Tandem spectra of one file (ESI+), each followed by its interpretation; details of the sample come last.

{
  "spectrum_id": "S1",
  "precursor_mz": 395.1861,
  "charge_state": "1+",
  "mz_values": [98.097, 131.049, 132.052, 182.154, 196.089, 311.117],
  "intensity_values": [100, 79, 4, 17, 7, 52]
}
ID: Fragments with one fitting formula: 98.097 C6H12N+. No confident formula. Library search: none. Elutes at 231 s.

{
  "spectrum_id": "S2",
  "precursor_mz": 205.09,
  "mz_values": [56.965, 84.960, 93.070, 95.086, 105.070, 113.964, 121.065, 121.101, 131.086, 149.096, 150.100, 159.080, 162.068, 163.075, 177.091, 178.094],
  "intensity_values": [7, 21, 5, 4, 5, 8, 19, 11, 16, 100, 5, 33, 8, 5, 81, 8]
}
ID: Probably not a sample metabolite as such: calcium adduct ion, CaC11H17O+. Elutes at 231 s.

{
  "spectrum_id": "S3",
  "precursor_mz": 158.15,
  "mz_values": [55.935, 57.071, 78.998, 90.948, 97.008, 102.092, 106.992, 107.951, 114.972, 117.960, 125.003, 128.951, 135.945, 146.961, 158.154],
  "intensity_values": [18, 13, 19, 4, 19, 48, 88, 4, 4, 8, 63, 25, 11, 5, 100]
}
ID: No confident formula. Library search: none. Elutes at 233 s.

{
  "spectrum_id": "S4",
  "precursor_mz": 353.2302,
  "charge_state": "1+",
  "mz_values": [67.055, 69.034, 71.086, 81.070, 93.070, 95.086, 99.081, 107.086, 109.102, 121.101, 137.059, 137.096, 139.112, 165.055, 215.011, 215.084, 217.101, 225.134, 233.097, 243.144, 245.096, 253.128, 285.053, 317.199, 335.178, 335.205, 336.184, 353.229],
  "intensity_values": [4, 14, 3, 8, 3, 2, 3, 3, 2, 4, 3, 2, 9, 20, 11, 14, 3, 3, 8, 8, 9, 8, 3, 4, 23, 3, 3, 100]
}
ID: Fragments with one fitting formula: 139.112 C9H15O+, 137.096 C9H13O+, 109.102 C8H13+, 99.081 C6H11O+, 95.086 C7H11+, 93.070 C7H9+, 81.070 C6H9+, 71.086 C5H11+, 69.034 C4H5O+, 67.055 C5H7+. No confident formula. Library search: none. Elutes at 233 s.

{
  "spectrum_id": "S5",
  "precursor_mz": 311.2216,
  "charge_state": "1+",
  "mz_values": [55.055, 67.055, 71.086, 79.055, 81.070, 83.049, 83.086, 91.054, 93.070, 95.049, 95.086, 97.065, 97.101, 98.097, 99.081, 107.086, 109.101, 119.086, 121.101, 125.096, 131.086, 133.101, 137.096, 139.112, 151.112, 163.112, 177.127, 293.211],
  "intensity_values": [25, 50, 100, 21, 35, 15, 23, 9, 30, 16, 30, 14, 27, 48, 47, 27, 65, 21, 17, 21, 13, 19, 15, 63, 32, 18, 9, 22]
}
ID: Fragments with one fitting formula: 151.112 C10H15O+, 137.096 C9H13O+, 125.096 C8H13O+, 119.086 C9H11+, 109.101 C8H13+, 107.086 C8H11+, 99.081 C6H11O+, 98.097 C6H12N+, 97.101 C7H13+, 97.065 C6H9O+, 95.086 C7H11+, 95.049 C6H7O+, 93.070 C7H9+, 91.054 C7H7+, 83.086 C6H11+, 83.049 C5H7O+, 81.070 C6H9+, 79.055 C6H7+, 71.086 C5H11+, 67.055 C5H7+, 55.055 C4H7+. No confident formula. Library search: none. Elutes at 232 s.

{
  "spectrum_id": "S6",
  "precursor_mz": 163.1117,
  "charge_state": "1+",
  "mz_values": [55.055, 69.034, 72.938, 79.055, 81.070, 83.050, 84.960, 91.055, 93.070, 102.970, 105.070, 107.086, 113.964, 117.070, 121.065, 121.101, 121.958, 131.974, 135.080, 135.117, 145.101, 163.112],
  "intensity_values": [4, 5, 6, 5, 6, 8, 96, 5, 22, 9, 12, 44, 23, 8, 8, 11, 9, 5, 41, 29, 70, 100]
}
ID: Fragments with one fitting formula: 145.101 C11H13+, 135.080 C9H11O+, 121.065 C8H9O+, 117.070 C9H9+, 107.086 C8H11+, 105.070 C8H9+, 93.070 C7H9+, 91.055 C7H7+, 83.050 C5H7O+, 81.070 C6H9+. No confident formula. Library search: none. Elutes at 232 s.

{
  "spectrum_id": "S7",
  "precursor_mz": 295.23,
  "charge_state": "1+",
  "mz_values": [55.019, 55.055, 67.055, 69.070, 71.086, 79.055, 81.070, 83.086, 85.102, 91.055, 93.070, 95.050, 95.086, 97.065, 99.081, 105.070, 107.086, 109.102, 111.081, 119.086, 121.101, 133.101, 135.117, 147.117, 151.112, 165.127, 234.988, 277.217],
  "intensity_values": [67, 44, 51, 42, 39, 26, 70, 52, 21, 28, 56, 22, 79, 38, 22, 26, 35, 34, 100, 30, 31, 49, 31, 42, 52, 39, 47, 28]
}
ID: Fragments with one fitting formula: 95.086 C7H11+, 95.050 C6H7O+, 93.070 C7H9+, 91.055 C7H7+, 85.102 C6H13+, 83.086 C6H11+, 81.070 C6H9+, 79.055 C6H7+, 71.086 C5H11+, 69.070 C5H9+, 67.055 C5H7+, 55.055 C4H7+. Often a marker: 91.055 (benzyl or tropylium); isomers are possible. No confident formula. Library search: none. Elutes at 233 s.

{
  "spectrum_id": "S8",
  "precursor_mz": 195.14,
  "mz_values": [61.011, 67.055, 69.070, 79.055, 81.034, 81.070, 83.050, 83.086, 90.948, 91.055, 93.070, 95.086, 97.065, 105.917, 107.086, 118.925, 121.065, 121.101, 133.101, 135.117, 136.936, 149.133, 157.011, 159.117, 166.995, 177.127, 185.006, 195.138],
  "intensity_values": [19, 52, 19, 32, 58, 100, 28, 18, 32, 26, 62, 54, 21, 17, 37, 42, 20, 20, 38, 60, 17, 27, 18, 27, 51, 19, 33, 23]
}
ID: Fragments with one fitting formula: 121.065 C8H9O+, 107.086 C8H11+, 97.065 C6H9O+, 95.086 C7H11+, 93.070 C7H9+, 91.055 C7H7+, 83.086 C6H11+, 83.050 C5H7O+, 81.070 C6H9+, 81.034 C5H5O+, 79.055 C6H7+, 69.070 C5H9+, 67.055 C5H7+. Often a marker: 91.055 (benzyl or tropylium); isomers are possible. No confident formula. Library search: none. Elutes at 233 s.

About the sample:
Organism or sample type: Euphorbiaceae
Instrument: Q-Exactive Plus
Preparation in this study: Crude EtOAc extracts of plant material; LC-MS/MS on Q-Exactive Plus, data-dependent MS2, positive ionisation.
Method: Q-Exactive Plus, ddMS2, positive mode
Material: plant crude extract
Setting: New Caledonia
Extract: ethyl acetate
Dataset: New Caledonian Euphorbiaceae part2
